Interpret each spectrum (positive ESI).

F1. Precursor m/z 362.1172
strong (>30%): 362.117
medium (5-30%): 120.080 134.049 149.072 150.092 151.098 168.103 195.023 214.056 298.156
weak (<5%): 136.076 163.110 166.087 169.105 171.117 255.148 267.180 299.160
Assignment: [M+H]+ of C17H19N3O4S; best candidate, uncertain: Omeprazole sulfone, COc1ccc2nc(S(=O)(=O)Cc3ncc(C)c(OC)c3C)[nH]c2c1. Confidence 0.65. Retention time: 3.4 min.
Ranked candidates for C17H19N3O4S [M+H]+: Omeprazole sulfone, COc1ccc2nc(S(=O)(=O)Cc3ncc(C)c(OC)c3C)[nH]c2c1: 65%; something else: 35%
Annotated peaks: m/z 120.080 C8H10N+; m/z 136.076 C8H10NO+; m/z 149.072 C8H9N2O+; m/z 150.092 C9H12NO+; m/z 166.087 C9H12NO2+; m/z 168.103 C9H14NO2+; m/z 171.117 C13H15+; m/z 298.156 C17H20N3O2+ (O2S lost); m/z 362.117 C17H20N3O4S+ (precursor)

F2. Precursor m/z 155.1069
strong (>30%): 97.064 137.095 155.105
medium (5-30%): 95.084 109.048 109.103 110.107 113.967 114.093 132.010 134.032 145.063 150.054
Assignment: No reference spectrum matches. No formula scored well. Neutral losses: H2O to 137.095. Small ions: 114.093 C6H12NO+. Retention time: 3.4 min.

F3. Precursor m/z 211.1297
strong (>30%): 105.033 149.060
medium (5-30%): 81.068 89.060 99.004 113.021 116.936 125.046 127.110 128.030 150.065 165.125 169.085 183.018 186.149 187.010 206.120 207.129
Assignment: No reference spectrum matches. No formula scored well. Neutral losses: CH2O2 to 165.125. Small ions: 89.060 C4H9O2+. Retention time: 3.1 min.

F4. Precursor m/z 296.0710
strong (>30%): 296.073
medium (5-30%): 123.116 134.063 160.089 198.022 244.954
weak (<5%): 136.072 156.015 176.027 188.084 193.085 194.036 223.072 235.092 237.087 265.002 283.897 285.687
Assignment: [M+H]+ of C12H13N3O4S; best candidate, uncertain: Acetyl-sulfamethoxazole, CC(=O)Nc1ccc(S(=O)(=O)Nc2cc(C)on2)cc1. Retention time: 3.0 min.

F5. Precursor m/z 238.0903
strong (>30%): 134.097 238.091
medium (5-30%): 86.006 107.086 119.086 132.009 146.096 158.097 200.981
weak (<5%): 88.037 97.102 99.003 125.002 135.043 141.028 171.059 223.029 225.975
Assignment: Ion C12H16NO2S+, likely [M+H]+ of C12H15NO2S; structure open. A better scan would help confirm this. Confidence 0.93. Retention time: 2.9 min.
Ranked candidates for C12H15NO2S [M+H]+: 2-(3,5-dimethylphenyl)-1,3-thiazolidine-4-carboxylic acid, Cc1cc(C)cc(C2NC(C(=O)O)CS2)c1: 28%; 2-(3,4-dimethylphenyl)-1,3-thiazolidine-4-carboxylic acid, Cc1ccc(C2NC(C(=O)O)CS2)cc1C: 24%; 2-(2,5-dimethylphenyl)-1,3-thiazolidine-4-carboxylic acid, Cc1ccc(C)c(C2NC(C(=O)O)CS2)c1: 3%; something else: 45%
Annotated peaks: m/z 86.006 C3H4NS+; m/z 97.102 C7H13+; m/z 107.086 C8H11+; m/z 119.086 C9H11+; m/z 134.097 C9H12N+; m/z 135.043 C8H7O2+; m/z 146.096 C10H12N+ (C2H4O2S lost); m/z 158.097 C11H12N+ (CH4O2S lost); m/z 238.091 C12H16NO2S+ (precursor)

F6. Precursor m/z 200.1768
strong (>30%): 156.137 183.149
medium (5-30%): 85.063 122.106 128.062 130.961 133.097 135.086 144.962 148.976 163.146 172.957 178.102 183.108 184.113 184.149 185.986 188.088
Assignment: Ion formula C10H22N3O+; adduct and structure open. A better scan would help confirm this. Confidence 0.98. Retention time: 3.1 min.
Ranked candidates for C10H18N2O [M+NH4]+: N-(1-cyano-2-methylpropyl)-2,2-dimethylpropanamide, CC(C)C(C#N)NC(=O)C(C)(C)C: 14%; N-(2-cyanobutan-2-yl)-2,2-dimethylpropanamide, CCC(C)(C#N)NC(=O)C(C)(C)C: 9%; N-(1-cyanobutyl)-2,2-dimethylpropanamide, CCCC(C#N)NC(=O)C(C)(C)C: 6%; N-(1-cyano-2-methylpropyl)-3-methylbutanamide, CC(C)CC(=O)NC(C#N)C(C)C: 5%; something else: 66%
Annotated peaks: m/z 156.137 C9H18NO+ (CH4N2 lost); m/z 183.149 C10H19N2O+ (NH3 lost)

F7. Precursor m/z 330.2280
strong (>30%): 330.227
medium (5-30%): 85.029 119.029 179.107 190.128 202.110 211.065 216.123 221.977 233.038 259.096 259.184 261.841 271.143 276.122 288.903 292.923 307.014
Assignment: Ion formula probably C17H32NO5+. Retention time: 3.0 min.

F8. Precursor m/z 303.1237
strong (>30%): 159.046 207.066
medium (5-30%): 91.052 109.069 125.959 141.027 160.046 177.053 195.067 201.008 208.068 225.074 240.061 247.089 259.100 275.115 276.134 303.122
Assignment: Ion formula C17H19O5+; adduct and structure open. Confidence 0.99. Retention time: 3.4 min.
Ranked candidates for C17H20O6 [M+H-H2O]+: mycophenolic acid, COc1c(C)c2c(c(O)c1CC=C(C)CCC(=O)O)C(=O)OC2: 30%; COc1c(C)c2c(c(O)c1CC=CCCCC(=O)O)C(=O)OC2: 4%; something else: 66%
Annotated peaks: m/z 159.046 C10H7O2+; m/z 195.067 C10H11O4+; m/z 207.066 C11H11O4+ (C6H8O lost); m/z 303.122 C17H19O5+ (precursor)

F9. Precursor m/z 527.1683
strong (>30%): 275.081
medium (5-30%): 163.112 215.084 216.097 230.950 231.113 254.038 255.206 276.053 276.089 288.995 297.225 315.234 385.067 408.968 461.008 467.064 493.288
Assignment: [2M+Na]+ of C15H12N2O2; best candidate, uncertain: Oxcarbazepine, NC(=O)N1c2ccccc2CC(=O)c2ccccc21. Another ion of the same compound would help confirm this. Confidence 0.51. Retention time: 3.2 min.
Annotated peaks: m/z 163.112 C11H15O+

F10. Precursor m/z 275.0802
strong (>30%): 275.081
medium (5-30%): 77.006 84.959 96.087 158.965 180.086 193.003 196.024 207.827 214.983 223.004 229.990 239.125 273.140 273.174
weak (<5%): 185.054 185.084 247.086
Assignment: Ion formula C15H12N2NaO2+; adduct and structure open. Another ion of the same compound would help confirm this. Retention time: 3.2 min.

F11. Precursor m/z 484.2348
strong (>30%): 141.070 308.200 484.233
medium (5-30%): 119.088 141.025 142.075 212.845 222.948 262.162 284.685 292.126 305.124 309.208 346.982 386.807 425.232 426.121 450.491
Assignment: Ion formula probably C27H34NO7+. Retention time: 3.3 min.

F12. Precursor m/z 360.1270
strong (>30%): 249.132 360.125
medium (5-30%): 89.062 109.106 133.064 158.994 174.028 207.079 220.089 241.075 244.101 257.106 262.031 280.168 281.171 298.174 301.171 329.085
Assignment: Ion formula probably C19H22NO4S+. A better scan would help confirm this. Retention time: 3.0 min.

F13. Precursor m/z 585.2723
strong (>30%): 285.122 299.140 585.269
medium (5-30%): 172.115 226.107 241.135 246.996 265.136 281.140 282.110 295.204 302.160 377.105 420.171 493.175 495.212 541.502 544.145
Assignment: Ion formula probably C33H37N4O6+. Class: Tetrapyrroles and derivatives. Confidence 0.55. Retention time: 3.4 min.
Ranked candidates for C33H36N4O6 [M+H]+: C=CC1=C(C)C(=O)NC1=Cc1[nH]c(Cc2[nH]c(C=C3NC(=O)C(C)=C3C=C)c(C)c2CCC(=O)O)c(CCC(=O)O)c1C: 14%; C=CC1=CC(=CC2=NC(=Cc3[nH]c(C=C4NC(=O)C(C)C4=CC)c(C)c3CCC(=O)O)C(CCC(=O)CO)=C2C)NC1=O: 5%; Lumirubin, C=CC1=C(C)C(=Cc2[nH]c(CC3=C(CCC(=O)O)C4(C)CC=C5C(=CC4=N3)NC(=O)C5C)c(CCC(=O)O)c2C)NC1=O: 4%; something else: 77%
Annotated peaks: m/z 226.107 C11H16NO4+; m/z 241.135 C15H17N2O+; m/z 265.136 C17H17N2O+; m/z 282.110 C12H16N3O5+; m/z 295.204 C16H27N2O3+; m/z 299.140 C17H19N2O3+; m/z 302.160 C14H24NO6+; m/z 377.105 C22H17O6+; m/z 420.171 C27H22N3O2+; m/z 493.175 C30H25N2O5+ (C3H12N2O lost); m/z 585.269 C33H37N4O6+ (precursor)

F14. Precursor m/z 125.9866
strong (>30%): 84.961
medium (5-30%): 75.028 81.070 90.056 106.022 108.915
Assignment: Ion formula probably C3H6Cl2N+. A better scan would help confirm this. Confidence 0.52. Retention time: 3.0 min.
Annotated peaks: m/z 84.961 CH3Cl2+ (C2H3N lost)

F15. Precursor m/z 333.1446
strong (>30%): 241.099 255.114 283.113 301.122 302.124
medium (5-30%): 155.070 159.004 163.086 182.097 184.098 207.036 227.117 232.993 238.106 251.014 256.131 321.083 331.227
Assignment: Ion formula C17H21N2O5+; adduct and structure open. A better scan would help confirm this. Retention time: 3.4 min.

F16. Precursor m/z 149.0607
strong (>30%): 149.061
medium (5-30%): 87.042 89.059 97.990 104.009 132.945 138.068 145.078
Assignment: Ion formula probably C9H9O2+. A better scan would help confirm this. Retention time: 3.1 min.

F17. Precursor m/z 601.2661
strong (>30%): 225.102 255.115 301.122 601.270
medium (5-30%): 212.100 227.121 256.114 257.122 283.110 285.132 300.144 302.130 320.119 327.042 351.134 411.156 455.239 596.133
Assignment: Ion formula probably C33H37N4O7+. A better scan would help confirm this. Confidence 0.72. Retention time: 3.3 min.
Annotated peaks: m/z 225.102 C14H13N2O+; m/z 255.115 C15H15N2O2+; m/z 283.110 C16H15N2O3+; m/z 302.130 C19H16N3O+; m/z 320.119 C22H14N3+; m/z 351.134 C20H19N2O4+; m/z 411.156 C22H23N2O6+; m/z 601.270 C33H37N4O7+ (precursor)

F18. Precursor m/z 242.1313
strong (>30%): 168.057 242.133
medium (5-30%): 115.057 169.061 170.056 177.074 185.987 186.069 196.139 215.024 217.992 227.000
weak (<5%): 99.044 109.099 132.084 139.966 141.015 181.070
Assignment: [M+H]+ of C13H20ClNO; best candidate, uncertain: threo-Dihydrobupropion, CC(NC(C)(C)C)C(O)c1cccc(Cl)c1. Confidence 0.56. Retention time: 3.0 min.
Ranked candidates for C13H20ClNO [M+H]+: threo-Dihydrobupropion, CC(NC(C)(C)C)C(O)c1cccc(Cl)c1: 56%; CC(NC(C)(C)C)C(O)c1ccccc1Cl (in silico): 3%; something else: 41%
Annotated peaks: m/z 168.057 C9H11ClN+ (C4H10O lost); m/z 186.069 C9H13ClNO+ (C4H8 lost); m/z 242.133 C13H21ClNO+ (precursor)

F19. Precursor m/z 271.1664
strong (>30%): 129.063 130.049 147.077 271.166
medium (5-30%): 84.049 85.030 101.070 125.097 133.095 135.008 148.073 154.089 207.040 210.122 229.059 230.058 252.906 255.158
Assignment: Ion C13H23N2O4+, likely [M+H]+ of C13H22N2O4; structure open. Retention time: 2.9 min.

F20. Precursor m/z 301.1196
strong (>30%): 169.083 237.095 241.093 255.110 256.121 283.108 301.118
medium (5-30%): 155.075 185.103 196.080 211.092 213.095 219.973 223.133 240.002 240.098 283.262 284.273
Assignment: Ion C16H17N2O4+, likely [M+H]+ of C16H16N2O4; structure open. Some main peaks are unassigned, so the spectrum may be mixed. Retention time: 3.4 min.

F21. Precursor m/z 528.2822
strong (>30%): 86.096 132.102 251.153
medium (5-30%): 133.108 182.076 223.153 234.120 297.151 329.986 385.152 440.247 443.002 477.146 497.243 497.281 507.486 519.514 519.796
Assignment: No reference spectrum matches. No formula scored well. Neutral losses: CH5N to 497.243. Small ions: 86.096 C5H12N+. Retention time: 3.2 min.

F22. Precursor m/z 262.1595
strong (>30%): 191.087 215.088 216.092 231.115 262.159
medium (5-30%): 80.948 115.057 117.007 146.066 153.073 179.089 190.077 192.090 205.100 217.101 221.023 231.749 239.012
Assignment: Ion formula C19H20N+; adduct and structure open. A better scan would help confirm this. Retention time: 2.8 min.

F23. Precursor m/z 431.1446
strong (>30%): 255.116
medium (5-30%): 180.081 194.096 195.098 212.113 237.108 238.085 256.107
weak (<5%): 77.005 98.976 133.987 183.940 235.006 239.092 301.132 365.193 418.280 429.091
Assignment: Tentatively NC(=O)N1c2ccccc2CC(OC2OC(C(=O)O)C(O)C(O)C2O)c2ccccc21 or a related isomer (C21H22N2O8, [M+H]+). A better scan would help confirm this. Confidence 0.68. Retention time: 3.2 min.
Ranked candidates for C21H22N2O8 [M+H]+: NC(=O)N1c2ccccc2CC(OC2OC(C(=O)O)C(O)C(O)C2O)c2ccccc21: 68%; something else: 32%
Annotated peaks: m/z 180.081 C13H10N+; m/z 194.096 C14H12N+; m/z 239.092 C12H15O5+; m/z 255.116 C15H15N2O2+

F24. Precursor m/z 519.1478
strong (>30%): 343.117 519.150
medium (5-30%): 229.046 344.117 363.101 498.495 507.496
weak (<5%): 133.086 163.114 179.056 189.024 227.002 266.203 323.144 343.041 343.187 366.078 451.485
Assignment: Ion C23H28NaO12+, likely [M+Na]+ of C23H28O12; structure open. Confidence 0.82. Retention time: 3.4 min.
Ranked candidates for C23H28O12 [M+Na]+: mycophenolic acid acyl glucuronide, COc1c(C)c2c(c(O)c1CC=C(C)CCC(=O)OC1OC(C(=O)O)C(O)C(O)C1O)C(=O)OC2: 46%; mycophenolic acid glucuronide, COc1c(C)c2c(c(OC3OC(C(=O)O)C(O)C(O)C3O)c1CC=C(C)CCC(=O)O)C(=O)OC2: 9%; something else: 45%
Annotated peaks: m/z 229.046 C11H10NaO4+; m/z 343.117 C17H20NaO6+; m/z 519.150 C23H28NaO12+ (precursor)

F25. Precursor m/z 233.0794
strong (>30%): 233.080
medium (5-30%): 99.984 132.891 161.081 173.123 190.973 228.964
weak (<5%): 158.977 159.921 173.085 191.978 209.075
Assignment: Ion formula probably C11H14NaO4+. Another ion of the same compound would help confirm this. Retention time: 3.2 min.

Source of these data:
Species: Homo sapiens
Mass spectrometer: maXis 4G
Preparation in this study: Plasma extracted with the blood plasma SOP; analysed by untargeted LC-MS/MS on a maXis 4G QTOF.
Clinical group: liver cirrhosis
Material: blood plasma
Study: Nobel twin study blood plasma
Repository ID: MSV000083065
